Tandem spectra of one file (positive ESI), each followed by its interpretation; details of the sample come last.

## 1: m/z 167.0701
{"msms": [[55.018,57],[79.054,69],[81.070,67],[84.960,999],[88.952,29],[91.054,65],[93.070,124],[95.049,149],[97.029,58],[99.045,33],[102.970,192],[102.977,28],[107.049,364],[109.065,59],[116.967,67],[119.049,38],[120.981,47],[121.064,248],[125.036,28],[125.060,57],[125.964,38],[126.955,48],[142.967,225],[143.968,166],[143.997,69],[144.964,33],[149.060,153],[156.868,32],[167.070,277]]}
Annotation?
Composition C9H11O3+; not identified further. Some main peaks are unassigned, so the spectrum may be mixed. Observed at 12 s.

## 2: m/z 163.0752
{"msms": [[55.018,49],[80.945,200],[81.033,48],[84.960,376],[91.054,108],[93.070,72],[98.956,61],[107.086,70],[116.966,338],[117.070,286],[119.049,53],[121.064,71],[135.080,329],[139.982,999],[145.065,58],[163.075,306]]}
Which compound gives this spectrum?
Composition C10H11O2+; not identified further. A better scan would help confirm this. Some main peaks are unassigned, so the spectrum may be mixed. Observed at 13 s.

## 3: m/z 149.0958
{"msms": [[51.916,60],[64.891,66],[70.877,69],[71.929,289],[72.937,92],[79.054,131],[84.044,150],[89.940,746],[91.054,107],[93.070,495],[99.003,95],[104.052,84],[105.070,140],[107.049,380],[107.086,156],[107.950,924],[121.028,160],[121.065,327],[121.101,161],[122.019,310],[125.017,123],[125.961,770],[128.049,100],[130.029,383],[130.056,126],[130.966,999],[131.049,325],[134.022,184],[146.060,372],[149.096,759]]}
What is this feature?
Composition C10H13O+; not identified further. Observed at 143 s.

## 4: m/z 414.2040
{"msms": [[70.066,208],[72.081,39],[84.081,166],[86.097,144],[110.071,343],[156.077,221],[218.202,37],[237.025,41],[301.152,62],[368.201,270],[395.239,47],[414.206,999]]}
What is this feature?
Tentative formulas, best first: C19H32N3O5S+, score 0.15. Low-mass fragments fit 110.071 C5H8N3+, 86.097 C5H12N+, 84.081 C5H10N+, 72.081 C4H10N+, 70.066 C4H8N+. Possible markers: 110.071 (histidine immonium), 86.097 (leucine or isoleucine immonium), 84.081 (lysine or pipecolate immonium). Observed at 171 s.

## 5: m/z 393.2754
{"msms": [[55.055,54,"C4H7+"],[67.055,61,"C5H7+"],[69.070,59,"C5H9+"],[70.065,999,"C4H8N+"],[71.086,71,"C5H11+"],[79.055,142,"C6H7+"],[81.070,190,"C6H9+"],[87.092,466,"C4H11N2+"],[88.076,261,"C4H10NO+"],[93.070,186,"C7H9+"],[95.086,180,"C7H11+"],[99.081,60,"C6H11O+"],[107.085,98,"C8H11+"],[109.101,163,"C8H13+"],[110.071,66],[119.085,96,"C9H11+"],[121.101,210,"C9H13+"],[122.071,84],[124.087,89],[133.102,64,"C10H13+"],[135.117,69,"C10H15+"],[145.101,90,"C11H13+"],[147.081,73,"C10H11O+"],[147.117,60,"C11H15+"],[159.117,60,"C12H15+"],[161.132,62,"C12H17+"],[169.101,66,"C13H13+"],[187.148,59,"C14H19+"],[225.163,61],[243.174,55,"C17H23O+"],[277.217,61,"C18H29O2+"],[328.226,81,"C21H30NO2+ (loss of CH7NO2)"],[357.252,329],[375.217,131],[375.265,501,"C22H35N2O3+ (loss of H2O)"],[393.272,406,"C22H37N2O4+ precursor"]]}
What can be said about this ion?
Likely formula C22H36N2O4 ([M+H]+, ion C22H37N2O4+). Observed at 253 s.

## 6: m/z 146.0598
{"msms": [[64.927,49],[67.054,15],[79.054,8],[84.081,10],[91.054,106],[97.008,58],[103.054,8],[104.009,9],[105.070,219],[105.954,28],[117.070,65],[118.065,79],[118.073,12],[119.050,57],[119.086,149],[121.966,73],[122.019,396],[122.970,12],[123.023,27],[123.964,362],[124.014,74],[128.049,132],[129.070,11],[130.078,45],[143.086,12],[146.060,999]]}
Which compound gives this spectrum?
Composition C9H8NO+; not identified further. Observed at 314 s.

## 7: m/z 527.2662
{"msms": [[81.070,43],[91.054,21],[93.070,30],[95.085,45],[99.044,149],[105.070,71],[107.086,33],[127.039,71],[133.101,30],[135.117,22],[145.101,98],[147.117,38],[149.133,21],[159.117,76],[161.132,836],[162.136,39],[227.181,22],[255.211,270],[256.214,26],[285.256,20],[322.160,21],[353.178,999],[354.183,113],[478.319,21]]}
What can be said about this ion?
Low-mass fragments fit 161.132 C12H17+, 159.117 C12H15+, 145.101 C11H13+, 127.039 C6H7O3+, 105.070 C8H9+, 99.044 C5H7O2+. Observed at 316 s.

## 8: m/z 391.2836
{"msms": [[69.070,81,"C5H9+"],[71.086,37],[77.078,35],[81.070,246,"C6H9+"],[83.086,48,"C6H11+"],[93.070,93,"C7H9+"],[95.086,208,"C7H11+"],[107.086,179,"C8H11+"],[109.101,84,"C8H13+"],[119.085,105,"C9H11+"],[121.101,220,"C9H13+"],[126.022,999],[128.018,47],[131.085,71,"C10H11+"],[133.101,88,"C10H13+"],[135.117,64,"C10H15+"],[143.086,49,"C11H11+"],[145.101,216,"C11H13+"],[147.117,223,"C11H15+"],[159.117,282,"C12H15+"],[161.132,176,"C12H17+"],[173.132,79,"C13H17+"],[185.132,73,"C14H17+"],[199.149,100,"C15H19+"],[201.164,74,"C15H21+"],[211.148,50,"C16H19+"],[213.163,91,"C16H21+"],[215.181,84],[247.168,60,"C16H23O2+"],[326.257,71],[327.269,60,"C23H35O+ (loss of CH2O2 + H2O)"],[337.254,86,"C24H33O+ (loss of 3 H2O)"],[355.263,587,"C24H35O2+ (loss of 2 H2O)"],[373.273,105,"C24H37O3+ (loss of H2O)"]]}
What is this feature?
Best ion formula, uncertain: C24H39O4+. Observed at 331 s.

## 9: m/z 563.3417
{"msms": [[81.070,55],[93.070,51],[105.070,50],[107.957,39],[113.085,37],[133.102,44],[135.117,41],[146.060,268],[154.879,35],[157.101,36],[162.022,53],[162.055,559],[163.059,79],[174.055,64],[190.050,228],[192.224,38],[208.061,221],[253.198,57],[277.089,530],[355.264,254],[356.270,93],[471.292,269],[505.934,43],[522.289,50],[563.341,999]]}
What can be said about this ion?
Low-mass fragments fit 157.101 C12H13+, 135.117 C10H15+, 105.070 C8H9+, 93.070 C7H9+, 81.070 C6H9+. Observed at 337 s.

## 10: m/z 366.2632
{"msms": [[55.055,73,"C4H7+"],[67.054,78,"C5H7+"],[81.070,88,"C6H9+"],[83.086,75,"C6H11+"],[83.997,56],[97.101,267,"C7H13+"],[107.085,141,"C8H11+"],[109.101,69,"C8H13+"],[124.871,56],[125.096,303,"C8H13O+"],[159.117,111,"C12H15+"],[182.154,83,"C11H20NO+"],[203.128,61,"C10H19O4+"],[316.863,68],[334.237,354,"C20H32NO3+ (loss of CH4O)"],[366.263,999,"C21H36NO4+ precursor"]]}
Annotation?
Composition C21H36NO4+; not identified further. A better scan would help confirm this. Observed at 408 s.

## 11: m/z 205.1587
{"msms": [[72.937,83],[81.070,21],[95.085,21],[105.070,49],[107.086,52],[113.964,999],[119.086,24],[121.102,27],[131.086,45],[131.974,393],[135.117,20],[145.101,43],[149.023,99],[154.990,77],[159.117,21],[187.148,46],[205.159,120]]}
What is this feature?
Composition C14H21O+; not identified further. Some main peaks are unassigned, so the spectrum may be mixed. Observed at 410 s.

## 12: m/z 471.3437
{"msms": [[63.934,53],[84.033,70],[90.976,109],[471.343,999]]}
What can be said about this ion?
Best ion formula, uncertain: C28H48NaO4+. Observed at 473 s.

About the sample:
Sample origin: Mus musculus
Instrument: Q Exactive
Study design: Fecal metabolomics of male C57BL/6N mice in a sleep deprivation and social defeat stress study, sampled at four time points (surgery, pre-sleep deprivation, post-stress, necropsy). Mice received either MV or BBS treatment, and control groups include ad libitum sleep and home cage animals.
Extract: methanol-water (1:1)
Strain: C57BL/6N
Time: necropsy
Latitude and longitude as deposited: 42.06 N, 87.67 W
Method: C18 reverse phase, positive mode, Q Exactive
Sleep: sleep deprivation
Treatment: BBS (control)
Material: stool
Project: ONR Primary - Stool
